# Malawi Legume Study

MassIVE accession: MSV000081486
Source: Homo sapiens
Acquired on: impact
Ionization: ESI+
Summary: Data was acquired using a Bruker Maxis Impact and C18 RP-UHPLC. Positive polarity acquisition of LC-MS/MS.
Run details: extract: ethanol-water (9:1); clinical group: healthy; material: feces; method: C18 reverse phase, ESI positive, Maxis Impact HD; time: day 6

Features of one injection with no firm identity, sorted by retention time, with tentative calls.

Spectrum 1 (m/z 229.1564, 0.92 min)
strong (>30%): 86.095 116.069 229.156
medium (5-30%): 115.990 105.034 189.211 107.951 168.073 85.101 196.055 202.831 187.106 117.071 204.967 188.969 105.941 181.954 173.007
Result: Best ion formula, uncertain: C11H21N2O3+. A better scan would help confirm this.

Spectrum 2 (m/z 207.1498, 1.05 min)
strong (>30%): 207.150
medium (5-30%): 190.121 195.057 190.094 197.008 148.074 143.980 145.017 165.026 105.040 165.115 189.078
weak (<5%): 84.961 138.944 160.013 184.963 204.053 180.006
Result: Best ion formula, uncertain: C12H19N2O+. A better scan would help confirm this.

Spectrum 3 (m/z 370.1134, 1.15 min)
strong (>30%): 208.059 [C10H10NO4+] 162.055 [C9H8NO2+]
medium (5-30%): 190.048 209.063 85.027 147.116 [C11H15+] 277.121 89.995 105.075 368.192 216.074 370.114 [precursor]
weak (<5%): 287.109 207.014 [C6H7O8+] 245.025 245.930 155.087 258.212
Result: Best ion formula, uncertain: C16H20NO9+. Confidence 0.63.

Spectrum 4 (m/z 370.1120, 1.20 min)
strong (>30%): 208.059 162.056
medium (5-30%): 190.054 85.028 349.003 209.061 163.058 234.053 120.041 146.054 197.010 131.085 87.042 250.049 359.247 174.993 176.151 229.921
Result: Neutral losses: C6H10O5 to 208.059. By mass alone: 131.085 C10H11+.

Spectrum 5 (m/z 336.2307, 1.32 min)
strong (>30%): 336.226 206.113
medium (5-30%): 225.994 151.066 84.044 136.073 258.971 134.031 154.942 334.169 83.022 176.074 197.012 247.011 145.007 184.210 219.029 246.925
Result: Best ion formula, uncertain: C18H30N3O3+. A better scan would help confirm this.

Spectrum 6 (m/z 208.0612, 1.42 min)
strong (>30%): 162.055 [C9H8NO2+ (loss of CH2O2)]
medium (5-30%): 208.062 [precursor] 163.057 190.048 162.027 125.987 166.081 184.970 122.065 116.998 150.063 167.091 88.951
weak (<5%): 116.049 [C8H6N+ (loss of C2H4O4)] 162.133 164.076 120.948 168.077
Result: C10H10NO4+; most likely C10H9NO4 as [M+H]+. No structure assigned. A better scan would help confirm this. Confidence 0.88.

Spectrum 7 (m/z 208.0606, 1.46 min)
strong (>30%): 162.055 [C9H8NO2+ (loss of CH2O2)]
medium (5-30%): 208.058 190.050 [C10H8NO3+ (loss of H2O)] 163.059 144.044 [C9H6NO+ (loss of CH2O2 + H2O)]
weak (<5%): 116.050 204.002 149.064 178.114 148.042 204.112 161.953 204.134 182.990 193.129 191.054
Result: C10H10NO4+; most likely C10H9NO4 as [M+H]+. No structure assigned. A better scan would help confirm this. Confidence 0.89.
Possible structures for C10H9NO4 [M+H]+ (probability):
- 0.14 2-(6-hydroxy-2-oxo-1,3-dihydroindol-3-yl)acetic acid, O=C(O)CC1C(=O)Nc2cc(O)ccc21
- 0.05 2-(5-hydroxy-2-oxo-1,3-dihydroindol-3-yl)acetic acid, O=C(O)CC1C(=O)Nc2ccc(O)cc21 (in silico)
- 0.81 other

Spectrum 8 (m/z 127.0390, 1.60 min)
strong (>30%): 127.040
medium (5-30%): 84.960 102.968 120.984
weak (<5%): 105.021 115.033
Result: Best ion formula, uncertain: C6H7O3+.

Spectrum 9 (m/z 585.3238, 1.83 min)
strong (>30%): 314.173 585.325 [precursor]
medium (5-30%): 217.114 415.216 315.171 [C18H23N2O3+] 199.104 [C4H15N4O5+] 462.397 432.909 273.032 141.075 179.107 [C11H15O2+] 491.024 541.238 289.064 341.861 491.387 493.712 143.983
Result: C26H45N6O9+; most likely C26H44N6O9 as [M+H]+. No structure assigned. Class: Polypeptides. A better scan would help confirm this. Confidence 0.90.
Possible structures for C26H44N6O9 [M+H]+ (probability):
- 0.14 CC(N)C(=O)NC(C(=O)NC(C(=O)N1CCCC1C(=O)N1CCCC1C(=O)NC(C(=O)O)C(C)O)C(C)O)C(C)C (in silico)
- 0.86 other

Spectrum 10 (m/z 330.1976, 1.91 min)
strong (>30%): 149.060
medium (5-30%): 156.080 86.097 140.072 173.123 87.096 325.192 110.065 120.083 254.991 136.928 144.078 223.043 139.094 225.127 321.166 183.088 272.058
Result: By mass alone: 140.072 C7H10NO2+, 86.097 C5H12N+. Commonly read as 86.097 (leucine or isoleucine immonium), though other structures fit.

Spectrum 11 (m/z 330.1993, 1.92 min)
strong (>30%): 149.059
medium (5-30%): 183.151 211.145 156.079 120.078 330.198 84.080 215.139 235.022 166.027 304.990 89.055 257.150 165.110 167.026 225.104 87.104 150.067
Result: By mass alone: 84.080 C5H10N+.

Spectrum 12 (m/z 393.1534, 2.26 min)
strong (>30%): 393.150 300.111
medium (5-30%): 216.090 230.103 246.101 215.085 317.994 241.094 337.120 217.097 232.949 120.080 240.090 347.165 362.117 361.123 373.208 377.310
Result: Best ion formula, uncertain: C16H21N6O6+. A better scan would help confirm this.

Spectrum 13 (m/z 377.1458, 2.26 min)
strong (>30%): 377.146 [precursor] 243.086 [C11H15O6+]
medium (5-30%): 172.084 359.133 [C17H19N4O5+ (loss of H2O)] 216.083 132.057 149.062 239.154 [C16H19N2+] 374.207 200.085 184.082 [C5H14NO6+] 195.031 243.057 241.105
weak (<5%): 283.055 310.893 189.101 242.910
Result: Likely Riboflavin, Cc1cc2nc3c(=O)[nH]c(=O)nc-3n(CC(O)C(O)C(O)CO)c2cc1C (C17H20N4O6, [M+H]+). Class: Pteridines and derivatives. Confidence 0.77.
Possible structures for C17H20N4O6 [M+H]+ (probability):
- 0.77 Riboflavin, Cc1cc2nc3c(=O)[nH]c(=O)nc-3n(CC(O)C(O)C(O)CO)c2cc1C
- 0.05 Cc1cc2nc3[nH]c(=O)n(CC(O)C(O)C(O)CO)c(=O)c3nc2cc1C
- 0.04 Cc1cc2nc(-c3nnco3)c(=O)n(CC(O)C(O)C(O)CO)c2cc1C
- 0.03 Cc1ccc2c(nc3c(=O)[nH]c(=O)nc-3n2CC(O)C(O)C(O)CO)c1C
- 0.11 other

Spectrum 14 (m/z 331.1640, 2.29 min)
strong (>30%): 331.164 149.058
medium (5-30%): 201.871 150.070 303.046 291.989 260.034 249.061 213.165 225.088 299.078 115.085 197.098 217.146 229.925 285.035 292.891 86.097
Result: Best ion formula, uncertain: C18H23N2O4+. A better scan would help confirm this.

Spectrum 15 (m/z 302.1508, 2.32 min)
strong (>30%): 159.092 [C10H11N2+] 302.151 [precursor] 132.079
medium (5-30%): 285.125 [C16H17N2O3+ (loss of NH3)] 286.128 144.083 116.072 130.065 [C9H8N+] 114.054 [C5H8NO2+] 232.993 238.960 125.071 [C6H9N2O+] 290.067 95.042 249.060 284.171 187.959 195.039
Result: Tentatively trp-pro, NC(Cc1c[nH]c2ccccc12)C(=O)N1CCCC1C(=O)O or a related isomer (C16H19N3O3, [M+H]+). Class: Carboxylic acids and derivatives. Confidence 0.57.
Possible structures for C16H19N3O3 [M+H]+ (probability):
- 0.46 trp-pro, NC(Cc1c[nH]c2ccccc12)C(=O)N1CCCC1C(=O)O
- 0.04 NC(Cc1cc2ccccc2[nH]1)C(=O)N1CCCC1C(=O)O
- 0.50 other
